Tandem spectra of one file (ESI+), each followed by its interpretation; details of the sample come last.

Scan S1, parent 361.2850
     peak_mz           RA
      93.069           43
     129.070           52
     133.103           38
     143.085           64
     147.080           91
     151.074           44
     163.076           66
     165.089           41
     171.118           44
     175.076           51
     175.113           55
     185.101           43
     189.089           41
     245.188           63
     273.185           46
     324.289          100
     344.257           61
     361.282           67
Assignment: Composition C22H37N2O2+; not identified further. A better scan would help confirm this. Estimated probability 0.93. Eluted at 4.9 min.
Peak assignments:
  93.069 C7H9+
  129.070 C10H9+
  143.085 C11H11+
  147.080 C10H11O+
  151.074 C9H11O2+
  163.076 C10H11O2+
  171.118 C13H15+
  175.076 C11H11O2+
  245.188 C17H25O+
  273.185 C18H25O2+
  344.257 C22H34NO2+
  361.282 precursor

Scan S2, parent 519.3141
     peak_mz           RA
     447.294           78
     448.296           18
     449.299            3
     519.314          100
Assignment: Ion C24H48NaO10+, likely [M+Na]+ of C24H48O10; structure open. Estimated probability 0.85. Eluted at 5.0 min.
Chance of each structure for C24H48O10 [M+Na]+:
  0.22 CC(O)COC(C)COC(C)COC(C)COC(C)COC(C)COC(C)COCCC(=O)O
  0.04 CC(O)COC(C)COC(C)COC(C)COC(C)COC(C)COC(C)COC(C)C(=O)O (in silico)
  0.03 CCCCCCCOCCOCCOCCOCCOCCOCCOCCOCCC(=O)O
  0.03 CC(CO)OCC(C)OCC(C)OCC(C)OCC(C)OCC(C)OCC(C)OCCC(=O)O (in silico)
  0.68 other

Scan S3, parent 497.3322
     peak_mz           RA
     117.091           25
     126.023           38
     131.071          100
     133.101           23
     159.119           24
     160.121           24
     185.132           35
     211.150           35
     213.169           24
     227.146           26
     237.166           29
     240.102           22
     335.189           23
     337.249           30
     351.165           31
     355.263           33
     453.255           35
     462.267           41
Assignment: Ion formula probably C24H49O10+. Another ion of the same compound would help confirm this. Eluted at 5.1 min.

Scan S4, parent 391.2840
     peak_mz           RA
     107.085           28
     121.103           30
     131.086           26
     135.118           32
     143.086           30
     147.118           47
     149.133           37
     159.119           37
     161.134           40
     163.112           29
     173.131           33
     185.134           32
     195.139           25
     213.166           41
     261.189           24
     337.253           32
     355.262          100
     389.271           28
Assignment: Ion C24H39O4+, likely [M+H]+ of C24H38O4; structure open. Likely class: Steroids and steroid derivatives. Estimated probability 0.78. Eluted at 5.3 min.
Chance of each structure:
  0.16 CC(CCC(=O)O)C1CCC2C3CC(=O)C4CC(O)CCC4(C)C3CCC12C as [M+H]+
  0.06 3beta,7beta-Dihydroxychol-5-en-24-oic Acid, CC(CCC(=O)O)C1CCC2C3C(O)C=C4CC(O)CCC4(C)C3CCC12C as [M+H]+
  0.04 Muricholic acid, CC(CCC(=O)O)C1CCC2C3C(O)C(O)C4CC(O)CCC4(C)C3CCC12C as [M+H-H2O]+
  0.04 12alpha-hydroxy-3-oxo-5beta-cholan-24-oate, CC(CCC(=O)O)C1CCC2C3CCC4CC(=O)CCC4(C)C3CC(O)C12C as [M+H]+
  0.70 other
Peak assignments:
  107.085 C8H11+
  131.086 C10H11+
  135.118 C10H15+
  143.086 C11H11+
  147.118 C11H15+
  149.133 C11H17+
  163.112 C11H15O+
  195.139 C12H19O2+
  337.253 C24H33O+
  355.262 C24H35O2+

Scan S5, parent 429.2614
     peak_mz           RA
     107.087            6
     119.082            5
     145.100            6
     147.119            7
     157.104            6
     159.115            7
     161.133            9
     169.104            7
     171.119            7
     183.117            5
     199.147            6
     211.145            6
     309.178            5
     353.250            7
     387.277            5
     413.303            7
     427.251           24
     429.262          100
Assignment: Fragments with one fitting formula: 161.133 C12H17+, 107.087 C8H11+. Eluted at 4.9 min.

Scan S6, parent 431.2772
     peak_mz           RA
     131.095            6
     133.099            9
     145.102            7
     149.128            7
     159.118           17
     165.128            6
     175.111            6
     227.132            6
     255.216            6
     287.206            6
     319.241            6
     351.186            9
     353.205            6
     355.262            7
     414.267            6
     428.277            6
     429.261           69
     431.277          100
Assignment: Ion formula probably C24H40NaO5+. Eluted at 4.9 min.

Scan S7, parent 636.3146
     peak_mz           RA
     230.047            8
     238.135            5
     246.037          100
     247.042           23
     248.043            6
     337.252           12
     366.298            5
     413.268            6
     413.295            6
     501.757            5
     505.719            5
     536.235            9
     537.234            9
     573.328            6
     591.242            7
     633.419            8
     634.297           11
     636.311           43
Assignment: Tentative formulas, best first: C29H51NO12P+ 0.14. Eluted at 5.4 min.

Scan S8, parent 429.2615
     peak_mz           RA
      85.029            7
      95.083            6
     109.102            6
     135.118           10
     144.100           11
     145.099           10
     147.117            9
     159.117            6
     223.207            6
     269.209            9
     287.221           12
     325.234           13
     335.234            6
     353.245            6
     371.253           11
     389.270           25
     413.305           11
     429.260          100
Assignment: Ion formula probably C24H38NaO5+. Estimated probability 0.74. Eluted at 5.2 min.
Peak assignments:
  85.029 C4H5O2+
  109.102 C8H13+
  135.118 C10H15+
  147.117 C11H15+
  159.117 C12H15+
  223.207 C15H27O+
  287.221 C16H31O4+
  325.234 C17H34NaO4+
  371.253 C22H36NaO3+
  389.270 C24H37O4+
  429.260 precursor

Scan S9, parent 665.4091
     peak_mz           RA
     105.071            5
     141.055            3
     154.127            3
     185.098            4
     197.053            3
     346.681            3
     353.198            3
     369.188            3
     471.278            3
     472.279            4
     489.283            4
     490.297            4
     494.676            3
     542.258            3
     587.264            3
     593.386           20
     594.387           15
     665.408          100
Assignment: Fragments with one fitting formula: 105.071 C8H9+. Eluted at 5.4 min.

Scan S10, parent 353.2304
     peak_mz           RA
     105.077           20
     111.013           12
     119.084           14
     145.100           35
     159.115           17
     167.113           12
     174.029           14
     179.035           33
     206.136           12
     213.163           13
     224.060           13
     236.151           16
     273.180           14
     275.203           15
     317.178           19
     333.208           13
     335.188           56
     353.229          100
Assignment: Unassigned. Eluted at 5.1 min.

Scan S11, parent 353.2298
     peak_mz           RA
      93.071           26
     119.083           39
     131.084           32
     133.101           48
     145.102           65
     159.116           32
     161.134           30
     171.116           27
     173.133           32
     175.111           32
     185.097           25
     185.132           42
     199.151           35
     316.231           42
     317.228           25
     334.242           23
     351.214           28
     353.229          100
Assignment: Ion formula probably C20H33O5+. A better scan would help confirm this. Eluted at 4.8 min.

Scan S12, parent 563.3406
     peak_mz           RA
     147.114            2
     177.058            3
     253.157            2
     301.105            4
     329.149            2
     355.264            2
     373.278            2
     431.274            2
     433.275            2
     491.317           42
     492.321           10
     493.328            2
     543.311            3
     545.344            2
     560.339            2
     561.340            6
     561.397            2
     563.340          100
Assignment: Ion formula probably C27H48N4NaO7+. A better scan would help confirm this. Estimated probability 0.78. Eluted at 5.1 min.
Peak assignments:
  329.149 C16H22N2NaO4+
  355.264 C24H35O2+
  491.317 C24H44N4NaO5+
  563.340 precursor

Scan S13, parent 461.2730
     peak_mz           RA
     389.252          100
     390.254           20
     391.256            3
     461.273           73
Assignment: Ion C21H42NaO9+, likely [M+Na]+ of C21H42O9; structure open. Estimated probability 0.78. Eluted at 4.7 min.
Chance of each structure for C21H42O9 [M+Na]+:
  0.24 CC(O)COC(C)COC(C)COC(C)COC(C)COC(C)COCCC(=O)O
  0.11 CC(O)COC(C)COC(C)COC(C)COC(C)COC(C)COC(C)C(=O)O (in silico)
  0.65 other

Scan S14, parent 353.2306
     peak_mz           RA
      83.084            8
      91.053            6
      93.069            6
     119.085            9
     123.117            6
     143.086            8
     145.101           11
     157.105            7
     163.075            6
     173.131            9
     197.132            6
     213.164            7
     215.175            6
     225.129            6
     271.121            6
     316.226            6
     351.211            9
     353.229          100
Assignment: Ion formula probably C20H33O5+. A better scan would help confirm this. Eluted at 4.7 min.

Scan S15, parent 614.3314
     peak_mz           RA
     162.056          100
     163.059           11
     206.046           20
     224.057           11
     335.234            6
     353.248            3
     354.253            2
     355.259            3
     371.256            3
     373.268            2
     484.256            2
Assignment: Tentative formulas, best first: C27H53NO12P+ 0.22. Eluted at 5.2 min.

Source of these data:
Organism: Mus musculus
Instrument: maXis
Study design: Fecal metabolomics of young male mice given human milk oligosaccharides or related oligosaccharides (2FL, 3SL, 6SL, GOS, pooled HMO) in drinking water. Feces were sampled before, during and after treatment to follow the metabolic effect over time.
Time: day after treatment: d15
Material: feces
Treatment stage: Post-treatment
Treatment: drinking water only (control)
Method: C18 reverse phase, positive ESI LC-MS/MS
Repository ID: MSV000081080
